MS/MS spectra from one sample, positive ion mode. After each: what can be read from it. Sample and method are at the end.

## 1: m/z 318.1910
{"msms": [[97.0647, 38, "C6H9O+"], [99.0439, 100, "C5H7O2+"], [101.0595, 16, "C5H9O2+"], [109.0639, 5, "C7H9O+"], [109.0989, 6], [113.0595, 7, "C6H9O2+"], [115.0750, 35, "C6H11O2+"], [123.0796, 7, "C8H11O+"], [137.0934, 5], [143.0018, 4], [157.0856, 44, "C8H13O3+"], [173.8826, 5], [180.0781, 4], [187.0390, 4], [193.8482, 5], [233.2285, 4], [248.7974, 5], [255.0519, 5], [272.2502, 5], [289.3214, 5]]}
Interpretation: Likely formula C15H24O6 ([M+NH4]+, ion C15H28NO6+). (p = 0.86). RT = 2.4 min

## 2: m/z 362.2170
{"msms": [[93.0698, 7, "C7H9+"], [95.0488, 8, "C6H7O+"], [95.0854, 11, "C7H11+"], [97.0646, 72, "C6H9O+"], [99.0439, 100, "C5H7O2+"], [101.0595, 41, "C5H9O2+"], [107.0847, 6, "C8H11+"], [109.0643, 11, "C7H9O+"], [109.1012, 6, "C8H13+"], [111.0802, 24, "C7H11O+"], [113.0594, 50, "C6H9O2+"], [115.0751, 44, "C6H11O2+"], [119.0855, 7, "C9H11+"], [121.1009, 6, "C9H13+"], [123.0798, 28, "C8H11O+"], [123.1160, 7, "C9H15+"], [125.0591, 8, "C7H9O2+"], [127.0750, 14, "C7H11O2+"], [131.0699, 15, "C6H11O3+"], [136.0612, 6], [137.0958, 10, "C9H13O+"], [139.0751, 8, "C8H11O2+"], [141.0906, 16, "C8H13O2+"], [153.0908, 7, "C9H13O2+"], [157.0855, 26, "C8H13O3+"], [169.0861, 10, "C9H13O3+"], [181.1210, 8, "C11H17O2+"], [183.1010, 9, "C10H15O3+"], [201.0752, 13, "C9H13O5+"], [232.1545, 6, "C11H22NO4+"], [239.1259, 6], [281.1367, 6, "C15H21O5+"], [327.1395, 7], [344.1848, 14], [344.2161, 9], [345.1556, 5]]}
Interpretation: Likely formula C17H28O7 ([M+NH4]+, ion C17H32NO7+). (p = 0.77). RT = 2.9 min

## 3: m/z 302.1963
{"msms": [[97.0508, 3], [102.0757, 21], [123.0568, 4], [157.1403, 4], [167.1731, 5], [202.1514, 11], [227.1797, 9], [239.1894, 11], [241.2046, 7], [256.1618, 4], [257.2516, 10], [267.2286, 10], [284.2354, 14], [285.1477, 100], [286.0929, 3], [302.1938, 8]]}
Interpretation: Composition C15H28NO5+; not identified further. A better scan would help confirm this. Some main peaks are unassigned, so the spectrum may be mixed. RT = 2.8 min

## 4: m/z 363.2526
{"msms": [[106.8862, 11], [117.0199, 6], [123.0794, 11, "C8H11O+"], [139.9508, 7], [149.0228, 100, "C8H5O3+"], [201.1764, 7], [226.8140, 6]]}
Interpretation: [M+H]+ of C22H34O4; a weak lead is Diheptyl phthalate, CCCCCCCOC(=O)c1ccccc1C(=O)OCCCCCCC or something close to it. (p = 0.69). RT = 1.7 min.
Structure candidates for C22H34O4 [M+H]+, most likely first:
  Diheptyl phthalate, CCCCCCCOC(=O)c1ccccc1C(=O)OCCCCCCC (0.32)
  Diisoheptyl phthalate, CC(C)CCCCOC(=O)c1ccccc1C(=O)OCCCCC(C)C (0.05)
  not listed (0.63)

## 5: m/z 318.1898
{"msms": [[92.0214, 4], [97.0646, 51, "C6H9O+"], [99.0438, 100, "C5H7O2+"], [101.0592, 10, "C5H9O2+"], [106.8889, 7], [107.8866, 4], [110.0890, 5], [111.0441, 7, "C6H7O2+"], [113.0595, 7, "C6H9O2+"], [115.0751, 34, "C6H11O2+"], [120.0806, 7], [122.0610, 5], [123.0792, 12, "C8H11O+"], [137.8505, 4], [150.9114, 4], [150.9153, 4], [153.8159, 4], [157.0857, 36, "C8H13O3+"], [161.9299, 5], [234.8867, 5], [243.0805, 6]]}
Interpretation: Best ion formula, uncertain: C15H28NO6+. (p = 0.87). RT = 0.3 min

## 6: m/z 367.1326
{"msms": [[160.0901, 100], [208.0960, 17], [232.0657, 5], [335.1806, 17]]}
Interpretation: Composition C17H23N2O5S+; not identified further. A better scan would help confirm this. RT = 2.7 min

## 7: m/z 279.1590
{"msms": [[109.0648, 12, "C7H9O+"], [109.1011, 14, "C8H13+"], [111.0439, 22, "C6H7O2+"], [123.0804, 18, "C8H11O+"], [123.1171, 13, "C9H15+"], [137.0959, 15, "C9H13O+"], [149.0227, 76, "C8H5O3+"], [191.1062, 18, "C12H15O2+"], [201.0979, 11], [219.0585, 11], [221.1136, 14], [230.2868, 11], [233.1511, 14], [252.9265, 16], [261.1855, 18], [272.3230, 10], [279.1564, 100, "C16H23O4+ (precursor)"]]}
Interpretation: Likely formula C16H22O4 ([M+H]+, ion C16H23O4+). (p = 0.88). RT = 1.6 min

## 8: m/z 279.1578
{"msms": [[91.0036, 10], [92.0483, 11], [93.0775, 9], [95.0854, 11, "C7H11+"], [106.1005, 9], [106.8646, 8], [106.8682, 9], [109.0643, 20, "C7H9O+"], [109.1008, 13, "C8H13+"], [111.0825, 9], [116.8941, 11], [121.1006, 15, "C9H13+"], [123.0801, 15, "C8H11O+"], [139.0768, 10], [142.9046, 10], [149.0226, 77, "C8H5O3+"], [149.0952, 9, "C10H13O+"], [151.1104, 12, "C10H15O+"], [163.1108, 15, "C11H15O+"], [177.1290, 11], [180.9175, 10], [187.1454, 12], [200.0838, 9, "C13H12O2+•"], [201.1609, 10], [221.1168, 11, "C13H17O3+"], [252.9281, 23], [253.9600, 11], [261.1489, 15, "C16H21O3+"], [261.1851, 19], [262.1449, 9], [279.1571, 100, "C16H23O4+ (precursor)"]]}
Interpretation: Likely formula C16H22O4 ([M+H]+, ion C16H23O4+). Likely class: Benzene and substituted derivatives. (p = 0.73). RT = 0.6 min

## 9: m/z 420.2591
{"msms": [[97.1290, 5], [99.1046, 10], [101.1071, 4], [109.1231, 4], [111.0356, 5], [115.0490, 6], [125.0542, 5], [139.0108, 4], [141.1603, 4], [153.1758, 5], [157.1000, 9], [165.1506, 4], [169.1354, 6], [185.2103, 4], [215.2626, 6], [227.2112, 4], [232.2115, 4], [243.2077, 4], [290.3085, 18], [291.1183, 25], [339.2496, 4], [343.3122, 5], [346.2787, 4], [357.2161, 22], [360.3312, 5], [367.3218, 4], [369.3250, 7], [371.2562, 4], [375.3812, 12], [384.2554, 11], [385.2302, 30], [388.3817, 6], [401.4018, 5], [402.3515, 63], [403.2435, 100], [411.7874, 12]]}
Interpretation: Best ion formula, uncertain: C20H38NO8+. A better scan would help confirm this. Some main peaks are unassigned, so the spectrum may be mixed. RT = 3.0 min

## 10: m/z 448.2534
{"msms": [[93.0696, 7, "C7H9+"], [95.0492, 7, "C6H7O+"], [95.0853, 14, "C7H11+"], [97.0645, 100, "C6H9O+"], [99.0438, 72, "C5H7O2+"], [99.0802, 9, "C6H11O+"], [101.0594, 27, "C5H9O2+"], [109.0645, 32, "C7H9O+"], [109.1006, 6, "C8H13+"], [111.0438, 12, "C6H7O2+"], [111.0801, 23, "C7H11O+"], [113.0594, 40, "C6H9O2+"], [115.0750, 85, "C6H11O2+"], [121.1008, 6, "C9H13+"], [123.0800, 28, "C8H11O+"], [125.0593, 19, "C7H9O2+"], [127.0750, 13, "C7H11O2+"], [131.0697, 31, "C6H11O3+"], [137.0955, 9, "C9H13O+"], [139.0743, 6, "C8H11O2+"], [141.0902, 13, "C8H13O2+"], [143.0695, 7, "C7H11O3+"], [145.0489, 6, "C6H9O4+"], [151.0742, 5, "C9H11O2+"], [153.0901, 6, "C9H13O2+"], [155.0691, 4], [157.0854, 16, "C8H13O3+"], [165.0901, 9, "C10H13O2+"], [167.1059, 4, "C10H15O2+"], [169.0852, 70, "C9H13O3+"], [179.1058, 6, "C11H15O2+"], [187.0963, 11, "C9H15O4+"], [204.1218, 6, "C9H18NO4+"], [318.1889, 13, "C15H28NO6+"], [430.2588, 5], [448.2583, 12, "C21H38NO9+ (precursor)"]]}
Interpretation: Best ion formula, uncertain: C21H38NO9+. (p = 0.59). RT = 3.1 min

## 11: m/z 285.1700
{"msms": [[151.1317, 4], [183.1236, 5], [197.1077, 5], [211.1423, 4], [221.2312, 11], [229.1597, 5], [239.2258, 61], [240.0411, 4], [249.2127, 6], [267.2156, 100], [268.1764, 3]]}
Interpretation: Composition C15H25O5+; not identified further. A better scan would help confirm this. Some main peaks are unassigned, so the spectrum may be mixed. RT = 2.8 min

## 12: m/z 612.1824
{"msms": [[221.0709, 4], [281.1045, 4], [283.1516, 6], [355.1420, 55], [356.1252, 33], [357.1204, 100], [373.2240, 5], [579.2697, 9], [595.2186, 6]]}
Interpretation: Reads as siloxane background ion. A better scan would help confirm this. (p = 0.93). RT = 1.3 min

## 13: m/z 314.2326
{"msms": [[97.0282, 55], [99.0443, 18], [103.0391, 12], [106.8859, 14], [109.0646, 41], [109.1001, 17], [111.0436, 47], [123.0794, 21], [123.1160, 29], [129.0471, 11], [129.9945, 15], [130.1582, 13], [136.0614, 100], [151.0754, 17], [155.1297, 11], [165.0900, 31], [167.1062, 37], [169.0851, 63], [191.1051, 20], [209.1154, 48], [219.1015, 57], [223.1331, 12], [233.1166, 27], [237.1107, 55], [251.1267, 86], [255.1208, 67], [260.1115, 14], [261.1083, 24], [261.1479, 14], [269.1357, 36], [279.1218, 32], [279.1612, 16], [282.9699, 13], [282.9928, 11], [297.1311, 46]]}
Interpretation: Best ion formula, uncertain: C17H32NO4+. A better scan would help confirm this. RT = 2.9 min

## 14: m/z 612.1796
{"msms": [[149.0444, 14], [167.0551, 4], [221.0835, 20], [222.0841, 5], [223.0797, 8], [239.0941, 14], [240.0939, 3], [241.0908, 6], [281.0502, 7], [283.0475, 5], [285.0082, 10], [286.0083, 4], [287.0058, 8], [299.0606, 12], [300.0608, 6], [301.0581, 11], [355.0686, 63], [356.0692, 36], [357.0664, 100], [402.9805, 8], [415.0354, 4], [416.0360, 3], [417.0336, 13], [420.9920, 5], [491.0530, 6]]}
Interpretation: Reads as siloxane background ion. A better scan would help confirm this. (p = 0.70). RT = 0.2 min

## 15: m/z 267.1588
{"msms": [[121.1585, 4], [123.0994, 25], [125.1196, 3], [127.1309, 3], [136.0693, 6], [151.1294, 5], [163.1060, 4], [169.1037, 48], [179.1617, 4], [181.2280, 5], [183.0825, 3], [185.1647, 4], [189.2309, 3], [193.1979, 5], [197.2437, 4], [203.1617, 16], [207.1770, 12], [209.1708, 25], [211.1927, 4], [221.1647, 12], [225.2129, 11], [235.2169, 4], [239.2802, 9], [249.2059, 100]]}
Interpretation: Composition C15H23O4+; not identified further. A better scan would help confirm this. Some main peaks are unassigned, so the spectrum may be mixed. RT = 3.0 min

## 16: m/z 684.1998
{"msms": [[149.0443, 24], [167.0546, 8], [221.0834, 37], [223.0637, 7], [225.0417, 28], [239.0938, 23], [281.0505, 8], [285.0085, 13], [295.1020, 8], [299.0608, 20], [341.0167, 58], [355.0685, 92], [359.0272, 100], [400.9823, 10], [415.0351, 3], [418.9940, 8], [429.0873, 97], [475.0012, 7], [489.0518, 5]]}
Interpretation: Reads as siloxane background ion. (p = 0.95). RT = 0.3 min

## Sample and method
Species: Homo sapiens
Acquired on: LTQ Orbitrap Velos
Method: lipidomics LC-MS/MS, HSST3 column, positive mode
Time: 12 h
Treatment: mock infection (control)
Material: primary lung fibroblasts
Data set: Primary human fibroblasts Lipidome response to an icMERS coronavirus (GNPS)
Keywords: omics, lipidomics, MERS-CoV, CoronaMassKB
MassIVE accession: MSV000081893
